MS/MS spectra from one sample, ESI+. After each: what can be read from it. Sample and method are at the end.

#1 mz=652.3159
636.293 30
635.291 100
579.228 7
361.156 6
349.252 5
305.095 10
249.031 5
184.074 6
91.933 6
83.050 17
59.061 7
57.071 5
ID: Formula candidates: C42H42N3O4+, score 0.17; C34H46N5O6S+, score 0.09. Losses from the precursor: NH3 to 635.291. Small ions: 59.061 C2H7N2+, 57.071 C4H9+. RT = 280 s

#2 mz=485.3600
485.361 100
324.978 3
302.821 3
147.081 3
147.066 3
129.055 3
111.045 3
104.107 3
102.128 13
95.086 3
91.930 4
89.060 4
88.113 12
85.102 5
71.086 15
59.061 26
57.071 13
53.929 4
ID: Formula candidates: C26H49N2O6+, score 0.09. Small ions: 104.107 C5H14NO+, 102.128 C6H16N+, 95.086 C7H11+, 89.060 C4H9O2+, 88.113 C5H14N+, 85.102 C6H13+, 71.086 C5H11+, 59.061 C2H7N2+, 57.071 C4H9+. RT = 280 s

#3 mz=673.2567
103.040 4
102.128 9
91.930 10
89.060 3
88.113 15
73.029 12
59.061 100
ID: Small ions: 102.128 C6H16N+, 88.113 C5H14N+, 73.029 C3H5O2+, 59.061 C2H7N2+. RT = 286 s

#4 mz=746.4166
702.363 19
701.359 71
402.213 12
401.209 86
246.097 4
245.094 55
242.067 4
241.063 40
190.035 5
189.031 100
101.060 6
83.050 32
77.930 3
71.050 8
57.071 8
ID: Losses from the precursor: C2H7N to 701.359. Small ions: 71.050 C4H7O+, 57.071 C4H9+. RT = 278 s

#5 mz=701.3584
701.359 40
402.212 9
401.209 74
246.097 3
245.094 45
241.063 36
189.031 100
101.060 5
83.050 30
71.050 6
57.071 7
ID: Best ion formula, uncertain: C35H59O10P2+. Estimated probability 0.58. RT = 277 s.
Possible structures for C35H58O10P2 [M+H]+ (probability): COP(=O)(OCC(CO)(CO)COP(=O)(OC)Oc1ccc(C(C)(C)C)cc1C(C)(C)C)Oc1ccc(C(C)(C)C)cc1C(C)(C)C (in silico), p=14% | something else, p=86%
Assigned peaks: 57.071 C4H9+ | 71.050 C4H7O+ | 83.050 C5H7O+ | 101.060 C5H9O2+ | 189.031 C7H10O4P+ | 241.063 C11H14O4P+ | 245.094 C11H18O4P+ | 401.209 C20H34O6P+ | 701.359 C35H59O10P2+ (precursor)

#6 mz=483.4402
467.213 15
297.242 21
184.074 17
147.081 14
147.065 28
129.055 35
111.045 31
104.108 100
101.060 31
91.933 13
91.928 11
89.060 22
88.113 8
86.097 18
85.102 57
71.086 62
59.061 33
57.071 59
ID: Small ions: 104.108 C5H14NO+, 89.060 C4H9O2+, 88.113 C5H14N+, 86.097 C5H12N+, 85.102 C6H13+, 71.086 C5H11+, 59.061 C2H7N2+, 57.071 C4H9+. RT = 283 s

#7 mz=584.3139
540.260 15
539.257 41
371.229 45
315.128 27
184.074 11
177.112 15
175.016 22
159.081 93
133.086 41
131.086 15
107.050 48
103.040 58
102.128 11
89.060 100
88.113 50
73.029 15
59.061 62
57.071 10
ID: Losses from the precursor: C2H7N to 539.257. Small ions: 131.086 C10H11+, 103.040 C4H7O3+, 102.128 C6H16N+, 89.060 C4H9O2+, 88.113 C5H14N+, 73.029 C3H5O2+, 59.061 C2H7N2+, 57.071 C4H9+. RT = 281 s

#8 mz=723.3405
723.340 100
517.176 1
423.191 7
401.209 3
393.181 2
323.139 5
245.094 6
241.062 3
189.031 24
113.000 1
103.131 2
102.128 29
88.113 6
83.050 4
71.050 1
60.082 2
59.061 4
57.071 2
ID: Ion C35H58NaO10P2+, likely [M+Na]+ of C35H58O10P2; structure open. This ion alone may not settle the call. Estimated probability 0.70. RT = 277 s.
Assigned peaks: 57.071 C4H9+ | 71.050 C4H7O+ | 83.050 C5H7O+ | 723.340 C35H58NaO10P2+ (precursor)

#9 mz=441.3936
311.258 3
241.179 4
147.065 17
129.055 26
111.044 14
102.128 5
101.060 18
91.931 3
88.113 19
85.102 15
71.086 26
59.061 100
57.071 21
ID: Ion C27H53O4+, likely [M+H]+ of C27H52O4; structure open. Likely class: Fatty Acyls. Estimated probability 0.90. RT = 285 s.
Possible structures for C27H52O4 [M+H]+ (probability): CCCCCCCCCCCCCOC(=O)CCCCC(=O)OCCCCCCCC (in silico), p=14% | something else, p=86%
Assigned peaks: 57.071 C4H9+ | 71.086 C5H11+ | 85.102 C6H13+ | 101.060 C5H9O2+ | 111.044 C6H7O2+ | 129.055 C6H9O3+ | 147.065 C6H11O4+

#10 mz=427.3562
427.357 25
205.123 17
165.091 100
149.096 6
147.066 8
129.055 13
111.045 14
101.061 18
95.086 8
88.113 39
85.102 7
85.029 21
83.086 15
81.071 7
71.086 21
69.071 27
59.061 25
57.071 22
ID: Ion C29H47O2+, likely [M+H]+ of C29H46O2; structure open. Likely class: Prenol lipids. A better scan would help confirm this. Estimated probability 0.79. RT = 281 s.
Possible structures for C29H46O2 [M+H]+ (probability): CC(C)=CCCC(C)=CCCC(C)CCCC1(C)CCc2c(C)c(O)c(C)c(C)c2O1, p=44% | something else, p=56%
Assigned peaks: 57.071 C4H9+ | 69.071 C5H9+ | 71.086 C5H11+ | 81.071 C6H9+ | 83.086 C6H11+ | 85.029 C4H5O2+ | 85.102 C6H13+ | 95.086 C7H11+ | 101.061 C5H9O2+ | 111.045 C6H7O2+ | 149.096 C10H13O+ | 165.091 C10H13O2+ | 205.123 C13H17O2+ | 427.357 C29H47O2+ (precursor)

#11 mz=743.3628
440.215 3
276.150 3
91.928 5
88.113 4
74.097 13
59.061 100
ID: Small ions: 74.097 C4H12N+, 59.061 C2H7N2+. RT = 283 s

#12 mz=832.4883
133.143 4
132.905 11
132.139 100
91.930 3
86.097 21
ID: Small ions: 132.139 C7H18NO+, 86.097 C5H12N+. RT = 280 s

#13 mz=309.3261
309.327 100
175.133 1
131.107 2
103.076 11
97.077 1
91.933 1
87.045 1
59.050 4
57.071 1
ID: Small ions: 97.077 C5H9N2+, 87.045 C4H7O2+, 59.050 C3H7O+. RT = 284 s

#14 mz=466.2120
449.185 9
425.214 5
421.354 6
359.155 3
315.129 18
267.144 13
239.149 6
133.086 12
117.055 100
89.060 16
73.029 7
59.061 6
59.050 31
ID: Formula candidates: C21H32N5O5S+, score 0.20; C22H33N3O6P+, score 0.10. Small ions: 117.055 C5H9O3+, 89.060 C4H9O2+, 73.029 C3H5O2+, 59.061 C2H7N2+, 59.050 C3H7O+. RT = 283 s

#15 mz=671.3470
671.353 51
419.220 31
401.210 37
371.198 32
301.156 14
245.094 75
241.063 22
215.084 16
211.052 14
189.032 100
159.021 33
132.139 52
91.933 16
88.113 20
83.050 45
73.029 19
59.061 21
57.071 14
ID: Formula candidates: C41H48N2NaO5+, score 0.14. Small ions: 132.139 C7H18NO+, 88.113 C5H14N+, 73.029 C3H5O2+, 59.061 C2H7N2+, 57.071 C4H9+. RT = 279 s

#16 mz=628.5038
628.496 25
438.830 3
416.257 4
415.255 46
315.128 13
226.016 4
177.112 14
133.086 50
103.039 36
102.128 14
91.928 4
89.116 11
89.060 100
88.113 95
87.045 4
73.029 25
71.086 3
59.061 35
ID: Small ions: 103.039 C4H7O3+, 102.128 C6H16N+, 89.060 C4H9O2+, 88.113 C5H14N+, 73.029 C3H5O2+, 59.061 C2H7N2+. RT = 277 s

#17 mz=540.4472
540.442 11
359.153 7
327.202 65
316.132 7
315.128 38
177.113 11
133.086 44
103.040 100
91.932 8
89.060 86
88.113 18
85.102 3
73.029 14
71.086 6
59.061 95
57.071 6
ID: Ion C28H62NO8+, likely [M+NH4]+ of C28H58O8; structure open. Estimated probability 0.76. RT = 287 s.
Possible structures for C28H58O8 [M+NH4]+ (probability): CCCCCCCCCCCCCCOCCOCCOCCOCCOCCOCCOCCO, p=38% | CCCCCCCCCCCCC(C)OCCOCCOCCOCCOCCOCCOCCO (in silico), p=3% | something else, p=59%
Assigned peaks: 57.071 C4H9+ | 71.086 C5H11+ | 73.029 C3H5O2+ | 103.040 C4H7O3+ | 327.202 C14H31O8+

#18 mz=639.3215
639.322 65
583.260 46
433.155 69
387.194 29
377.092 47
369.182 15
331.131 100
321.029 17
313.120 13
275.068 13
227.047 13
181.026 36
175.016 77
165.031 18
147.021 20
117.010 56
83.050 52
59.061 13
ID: Losses from the precursor: C4H8 to 583.260. Small ions: 59.061 C2H7N2+. RT = 287 s

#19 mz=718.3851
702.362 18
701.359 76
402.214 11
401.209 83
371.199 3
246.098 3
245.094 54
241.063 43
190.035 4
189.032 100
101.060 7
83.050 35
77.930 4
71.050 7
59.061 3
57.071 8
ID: Ion C35H62NO10P2+, likely [M+NH4]+ of C35H58O10P2; structure open. Estimated probability 0.75. RT = 278 s.
Possible structures for C35H58O10P2 [M+NH4]+ (probability): COP(=O)(OCC(CO)(CO)COP(=O)(OC)Oc1ccc(C(C)(C)C)cc1C(C)(C)C)Oc1ccc(C(C)(C)C)cc1C(C)(C)C (in silico), p=13% | something else, p=87%
Assigned peaks: 57.071 C4H9+ | 71.050 C4H7O+ | 83.050 C5H7O+ | 101.060 C5H9O2+ | 189.032 C7H10O4P+ | 241.063 C11H14O4P+ | 245.094 C11H18O4P+ | 401.209 C20H34O6P+ | 701.359 C35H59O10P2+ loss of NH3

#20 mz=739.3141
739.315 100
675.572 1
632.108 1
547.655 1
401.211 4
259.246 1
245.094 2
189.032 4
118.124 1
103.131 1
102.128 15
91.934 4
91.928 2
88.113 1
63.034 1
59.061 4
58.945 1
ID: Best ion formula, uncertain: C35H58KO10P2+. This ion alone may not settle the call. RT = 278 s

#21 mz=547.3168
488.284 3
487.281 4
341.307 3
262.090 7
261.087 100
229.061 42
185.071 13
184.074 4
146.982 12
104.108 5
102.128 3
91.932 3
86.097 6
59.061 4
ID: Small ions: 104.108 C5H14NO+, 86.097 C5H12N+. RT = 281 s

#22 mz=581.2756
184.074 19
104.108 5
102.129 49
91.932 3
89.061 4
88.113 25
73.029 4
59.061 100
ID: Small ions: 104.108 C5H14NO+, 102.129 C6H16N+, 88.113 C5H14N+, 59.061 C2H7N2+. RT = 286 s

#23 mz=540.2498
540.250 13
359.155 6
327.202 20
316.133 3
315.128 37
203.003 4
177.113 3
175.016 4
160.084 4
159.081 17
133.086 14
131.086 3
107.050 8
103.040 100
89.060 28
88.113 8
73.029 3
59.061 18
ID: Best ion formula, uncertain: C25H44Cl2NO7+. Estimated probability 0.59. RT = 282 s.
Possible structures for C25H40Cl2O7 [M+NH4]+ (probability): CCCCCCCCCc1cc(Cl)c(OCCOCCOCCOCCOCC(=O)O)c(Cl)c1 (in silico), p=6% | CCCCCCCCCc1ccc(OCCOCCOCCOCCOCC(=O)O)c(Cl)c1Cl (in silico), p=5% | something else, p=89%
Assigned peaks: 103.040 C4H7O3+ | 107.050 C7H7O+ | 159.081 C11H11O+ | 175.016 C7H8ClO3+ | 315.128 C17H25Cl2O+ | 359.155 C19H29Cl2O2+ | 540.250 C25H44Cl2NO7+ (precursor)

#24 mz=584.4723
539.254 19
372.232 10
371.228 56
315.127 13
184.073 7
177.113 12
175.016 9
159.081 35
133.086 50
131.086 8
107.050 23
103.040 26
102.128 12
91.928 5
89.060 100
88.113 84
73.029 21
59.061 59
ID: Ion formula C30H66NO9+; adduct and structure open. Likely class: Organooxygen compounds. A better scan would help confirm this. Estimated probability 0.95. RT = 283 s.
Assigned peaks: 73.029 C3H5O2+ | 89.060 C4H9O2+ | 103.040 C4H7O3+ | 107.050 C7H7O+ | 131.086 C10H11+ | 133.086 C6H13O3+ | 159.081 C11H11O+ | 177.113 C8H17O4+ | 371.228 C16H35O9+

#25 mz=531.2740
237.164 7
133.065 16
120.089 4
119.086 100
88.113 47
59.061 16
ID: Small ions: 119.086 C9H11+, 88.113 C5H14N+, 59.061 C2H7N2+. RT = 286 s

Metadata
Species: Homo sapiens
Acquired on: Q-Exactive
Preparation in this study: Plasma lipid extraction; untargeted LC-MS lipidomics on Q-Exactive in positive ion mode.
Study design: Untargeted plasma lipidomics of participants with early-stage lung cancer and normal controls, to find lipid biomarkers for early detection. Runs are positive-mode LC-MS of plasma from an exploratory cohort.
Material: plasma
Clinical group: early-stage lung cancer
Method: positive mode LC-MS, Q-Exactive
Study: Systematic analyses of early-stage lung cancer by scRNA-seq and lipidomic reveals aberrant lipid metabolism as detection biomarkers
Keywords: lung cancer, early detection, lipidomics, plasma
